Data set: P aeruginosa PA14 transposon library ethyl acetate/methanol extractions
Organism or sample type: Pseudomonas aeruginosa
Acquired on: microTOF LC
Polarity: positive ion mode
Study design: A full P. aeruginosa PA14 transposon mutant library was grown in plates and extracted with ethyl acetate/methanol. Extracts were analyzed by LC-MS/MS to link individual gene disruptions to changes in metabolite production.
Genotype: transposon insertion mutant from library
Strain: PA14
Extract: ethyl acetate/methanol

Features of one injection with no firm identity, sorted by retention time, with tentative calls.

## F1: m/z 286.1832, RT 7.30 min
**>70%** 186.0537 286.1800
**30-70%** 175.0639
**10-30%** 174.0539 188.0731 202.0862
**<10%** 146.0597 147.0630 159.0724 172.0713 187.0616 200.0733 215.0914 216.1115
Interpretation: Likely calcium adduct ion: CaC15H29NNa+.

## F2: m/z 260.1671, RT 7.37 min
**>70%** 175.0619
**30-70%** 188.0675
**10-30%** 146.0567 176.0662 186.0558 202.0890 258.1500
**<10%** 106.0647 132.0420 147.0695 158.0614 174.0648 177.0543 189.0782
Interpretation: Ion C16H22NO2+, likely [M+H]+ of C16H21NO2; structure open.

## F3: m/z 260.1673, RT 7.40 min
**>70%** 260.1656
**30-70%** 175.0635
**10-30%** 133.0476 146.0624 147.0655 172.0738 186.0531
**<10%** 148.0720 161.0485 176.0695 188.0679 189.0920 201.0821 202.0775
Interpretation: Ion C16H22NO2+, likely [M+H]+ of C16H21NO2; structure open.

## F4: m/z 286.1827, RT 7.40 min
**>70%** 286.1823 [precursor]
**30-70%** 186.0540 [C11H8NO2+ (loss of C7H16)]
**10-30%** 175.0600 187.0608 188.0707 [C11H10NO2+ (loss of C7H14)] 189.0824 200.0671
**<10%** 132.0423 146.0601 [C9H8NO+ (loss of C9H16O)] 147.0655 161.1375 174.8480 202.0866 [C12H12NO2+ (loss of C6H12)] 284.2012
Interpretation: Tentative composition C18H24NO2+. A better scan would help confirm this.
Possible structures for C18H23NO2 [M+H]+ (probability): 0.20 1-hydroxy-2-(non-1-en-1-yl)quinolin-4-one, CCCCCCCC=Cc1cc(=O)c2ccccc2n1O; 0.07 CCCCCCCC=Cc1[nH]c2ccccc2c(=O)c1O (in silico); 0.73 not listed

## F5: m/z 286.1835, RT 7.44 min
**>70%** 175.0620 186.0558 [C11H8NO2+ (loss of C7H16)]
**10-30%** 132.0497 146.0593 [C9H8NO+ (loss of C9H16O)] 147.0679 174.0568 [C10H8NO2+ (loss of C8H16)] 176.0638 187.0653 189.0833 200.0688 [C12H10NO2+ (loss of C6H14)] 202.1164 214.0932 217.1631 284.3303
Interpretation: Tentative composition C18H24NO2+. A better scan would help confirm this.

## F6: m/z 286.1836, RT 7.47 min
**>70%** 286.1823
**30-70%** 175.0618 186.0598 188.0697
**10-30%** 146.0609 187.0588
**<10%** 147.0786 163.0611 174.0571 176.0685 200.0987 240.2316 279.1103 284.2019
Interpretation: Likely calcium adduct ion: CaC15H29NNa+.

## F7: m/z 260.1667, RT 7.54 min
**>70%** 260.1662 [precursor]
**10-30%** 147.0647 175.0636
**<10%** 110.0598 [C6H8NO+ (loss of C10H14O)] 133.0509 146.0585 [C9H8NO+ (loss of C7H14O)] 159.0808 [C11H11O+ (loss of C5H11NO)] 174.0508 186.0585 187.0639 188.0726 [C11H10NO2+ (loss of C5H12)] 202.0955 246.1147
Interpretation: [M+H]+ of C16H21NO2; best candidate, uncertain: 2-heptyl-3-hydroxy-4(1H)-Quinolone, CCCCCCCc1nc2ccccc2c(O)c1O.
Possible structures for C16H21NO2 [M+H]+ (probability): 0.61 2-heptyl-3-hydroxy-4(1H)-Quinolone, CCCCCCCc1nc2ccccc2c(O)c1O; 0.39 not listed

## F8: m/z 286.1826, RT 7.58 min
**>70%** 286.1792 [precursor]
**30-70%** 175.0635 186.0542 [C11H8NO2+ (loss of C7H16)]
**10-30%** 105.0296 146.0614 [C9H8NO+ (loss of C9H16O)] 174.0514 188.0698 [C11H10NO2+ (loss of C7H14)]
**<10%** 176.0710 [C10H10NO2+ (loss of C8H14)] 187.0535 200.0655 202.0815 217.0863 268.1746 284.2967
Interpretation: Ion C18H24NO2+, likely [M+H]+ of C18H23NO2; structure open. A better scan would help confirm this.
Possible structures for C18H23NO2 [M+H]+ (probability): 0.27 1-hydroxy-2-(non-1-en-1-yl)quinolin-4-one, CCCCCCCC=Cc1cc(=O)c2ccccc2n1O; 0.05 CCCCCCCC=Cc1[nH]c2ccccc2c(=O)c1O (in silico); 0.68 not listed
